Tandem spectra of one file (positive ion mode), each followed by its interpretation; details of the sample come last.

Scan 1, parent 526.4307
strong (>30%): 341.305 155.011 133.086 89.059 88.039 71.085 [C5H11+] 57.070 [C4H9+]
medium (5-30%): 467.277 460.524 452.064 372.096 283.862 172.988 106.050 85.101 [C6H13+] 80.892
Best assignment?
Composition C27H60NO8+; not identified further. Likely class: Organooxygen compounds. The spectrum may be mixed. It comes off at 7.0 min.

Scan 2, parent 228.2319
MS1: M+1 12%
strong (>30%): 228.232 [precursor]
medium (5-30%): 60.044 [C2H6NO+]
weak (<5%): 210.987 196.901 168.963 167.864 102.091 [C5H12NO+] 88.076 [C4H10NO+] 81.070 [C6H9+] 76.065 71.086 [C5H11+] 57.070 [C4H9+]
Identity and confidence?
Likely formula C14H29NO ([M+H]+, ion C14H30NO+). It comes off at 7.1 min.
Chance of each structure for C14H29NO [M+H]+: Tetradecanamide, CCCCCCCCCCCCCC(N)=O, p=0.45; N-dodecylacetamide, CCCCCCCCCCCCNC(C)=O, p=0.06; 4-decylmorpholine, CCCCCCCCCCN1CCOCC1, p=0.04; not listed, p=0.45

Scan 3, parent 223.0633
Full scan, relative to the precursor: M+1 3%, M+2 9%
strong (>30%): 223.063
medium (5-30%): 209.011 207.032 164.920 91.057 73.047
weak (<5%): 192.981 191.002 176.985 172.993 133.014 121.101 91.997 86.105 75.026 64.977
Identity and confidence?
Reads as siloxane background ion. It comes off at 7.1 min.

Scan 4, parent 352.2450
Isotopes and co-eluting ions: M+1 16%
strong (>30%): 210.110 [C9H17NNaO3+] 194.115 [C9H17NNaO2+] 94.026 [C3H5NNaO+] 81.019 [CH5O4+]
medium (5-30%): 320.661 137.948 121.143 108.852 107.000 91.992 79.985 65.002 [C4HO+]
Which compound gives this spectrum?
Likely formula C18H35NO4 ([M+Na]+, ion C18H35NNaO4+). This scan alone may not settle the call. It comes off at 7.1 min.
Chance of each structure for C18H35NO4 [M+Na]+: CCCCCCCCC1OOC(CCCCCCCC(N)=O)O1 (in silico), p=0.14; not listed, p=0.86

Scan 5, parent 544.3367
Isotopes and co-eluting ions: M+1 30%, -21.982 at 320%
strong (>30%): 485.266 339.289 [C21H39O3+] 146.982 [C2H5NaO4P+]
medium (5-30%): 544.338 [precursor] 407.149 383.317 [C23H43O4+] 355.284 [C21H39O4+] 272.793 168.906 137.062 113.036 111.023 104.107 [C5H14NO+] 100.854 97.101 [C7H13+] 95.085 [C7H11+] 86.096 [C5H12N+] 71.086 [C5H11+] 69.070 [C5H9+] 58.943 57.070 [C4H9+]
weak (<5%): 51.921
Annotation?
A weak lead: LPC 18:1, C26H52NO7P, [M+Na]+. It comes off at 7.1 min.

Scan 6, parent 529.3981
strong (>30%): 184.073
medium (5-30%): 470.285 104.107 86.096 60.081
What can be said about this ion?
By mass alone: 104.107 C5H14NO+, 86.096 C5H12N+, 60.081 C3H10N+. Often a marker: 104.107 (choline); isomers are possible. Tentative formulas, best first: C32H53N2O4+ (66% of fragment height). The spectrum may be mixed. It comes off at 7.1 min.

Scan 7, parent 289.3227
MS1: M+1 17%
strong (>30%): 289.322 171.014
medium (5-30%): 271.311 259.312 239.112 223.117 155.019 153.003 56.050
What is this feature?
Losses from the precursor: H2O to 271.311, CH2O to 259.312. By mass alone: 56.050 C3H6N+. It comes off at 7.1 min.

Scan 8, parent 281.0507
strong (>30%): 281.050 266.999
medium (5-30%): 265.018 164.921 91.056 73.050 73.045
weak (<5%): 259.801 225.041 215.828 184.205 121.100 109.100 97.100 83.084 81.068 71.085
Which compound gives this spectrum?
Reads as siloxane background ion. It comes off at 7.1 min.

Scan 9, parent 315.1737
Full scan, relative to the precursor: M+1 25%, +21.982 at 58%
strong (>30%): 117.070 [C9H9+]
medium (5-30%): 91.054 [C7H7+]
Identity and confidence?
Ion formula probably C23H23O+. It comes off at 7.1 min.

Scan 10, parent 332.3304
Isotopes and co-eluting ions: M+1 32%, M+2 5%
strong (>30%): 332.331 [precursor] 91.054 [C7H7+]
medium (5-30%): 240.268 [C16H34N+ (loss of C7H8)] 240.114 172.013 171.014 58.065 [C3H8N+]
weak (<5%): 308.212 253.949 239.113 224.121 156.019 155.019 154.003 102.971 81.085 55.002
Best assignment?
[M]+ of C23H42N; a weak lead is Benzyl-dimethyl-tetradecylammonium, CCCCCCCCCCCCCC[N+](C)(C)Cc1ccccc1 or something close to it. Likely class: Benzene and substituted derivatives. It comes off at 7.1 min.
Chance of each structure for C23H42N [M]+: Benzyl-dimethyl-tetradecylammonium, CCCCCCCCCCCCCC[N+](C)(C)Cc1ccccc1, p=0.62; not listed, p=0.38

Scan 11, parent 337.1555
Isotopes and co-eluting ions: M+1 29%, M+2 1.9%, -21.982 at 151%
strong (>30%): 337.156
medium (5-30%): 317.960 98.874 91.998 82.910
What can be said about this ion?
Ion formula probably C23H22NaO+. Another ion of the same compound would help confirm this. It comes off at 7.1 min.

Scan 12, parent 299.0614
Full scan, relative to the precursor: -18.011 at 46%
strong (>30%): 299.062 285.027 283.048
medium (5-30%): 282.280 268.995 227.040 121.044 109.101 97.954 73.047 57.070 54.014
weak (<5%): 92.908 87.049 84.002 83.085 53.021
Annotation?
By mass alone: 57.070 C4H9+. It comes off at 7.1 min.

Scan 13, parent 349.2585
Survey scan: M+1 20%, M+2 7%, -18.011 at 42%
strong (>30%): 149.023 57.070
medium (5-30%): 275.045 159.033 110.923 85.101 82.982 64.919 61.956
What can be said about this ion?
Ion formula probably C18H37O6+. This scan alone may not settle the call. It comes off at 7.2 min.

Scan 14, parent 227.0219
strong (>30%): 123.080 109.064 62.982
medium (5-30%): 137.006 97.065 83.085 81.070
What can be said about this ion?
Unassigned. The spectrum may be mixed. It comes off at 7.2 min.

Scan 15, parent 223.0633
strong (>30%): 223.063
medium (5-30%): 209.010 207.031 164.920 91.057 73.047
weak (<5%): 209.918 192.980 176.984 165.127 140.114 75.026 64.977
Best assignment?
Reads as siloxane background ion. It comes off at 7.2 min.

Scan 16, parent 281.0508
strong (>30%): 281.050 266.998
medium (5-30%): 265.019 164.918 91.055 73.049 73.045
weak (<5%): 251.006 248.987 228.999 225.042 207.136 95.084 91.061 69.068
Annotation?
Reads as siloxane background ion. It comes off at 7.2 min.

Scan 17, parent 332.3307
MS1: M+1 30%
strong (>30%): 332.330 [precursor] 91.054 [C7H7+]
medium (5-30%): 240.268 [C16H34N+ (loss of C7H8)] 240.114 172.014 171.014 58.065 [C3H8N+]
weak (<5%): 308.214 303.208 239.111 224.120 155.018 50.975
Identity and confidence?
[M]+ of C23H42N; a weak lead is Benzyl-dimethyl-tetradecylammonium, CCCCCCCCCCCCCC[N+](C)(C)Cc1ccccc1 or something close to it. It comes off at 7.2 min.
Chance of each structure for C23H42N [M]+: Benzyl-dimethyl-tetradecylammonium, CCCCCCCCCCCCCC[N+](C)(C)Cc1ccccc1, p=0.62; not listed, p=0.38

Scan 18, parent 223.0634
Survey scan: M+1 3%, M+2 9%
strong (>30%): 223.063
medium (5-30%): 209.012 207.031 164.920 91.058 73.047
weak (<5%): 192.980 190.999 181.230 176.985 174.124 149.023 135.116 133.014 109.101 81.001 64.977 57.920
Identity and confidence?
Reads as siloxane background ion. It comes off at 7.3 min.

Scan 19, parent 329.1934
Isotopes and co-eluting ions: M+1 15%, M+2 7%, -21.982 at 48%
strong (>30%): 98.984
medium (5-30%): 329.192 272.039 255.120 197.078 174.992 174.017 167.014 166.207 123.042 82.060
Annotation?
Tentative formulas, best first: C15H30NaO6+ (56% of fragment height). It comes off at 7.3 min.

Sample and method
Species: Homo sapiens
MS platform: Thermo Q Exactive Orbitrap
Preparation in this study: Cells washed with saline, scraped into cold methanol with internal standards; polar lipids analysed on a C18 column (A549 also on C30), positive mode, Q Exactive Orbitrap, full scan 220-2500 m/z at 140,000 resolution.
Strain: A549
Method: reversed phase C18, positive mode
Time: 24 hours
Genotype: wild type
Material: lung cancer cells
Dataset: Compare lipid homeostasis in two distinct non-small cell lung cancer cell lines
Accession: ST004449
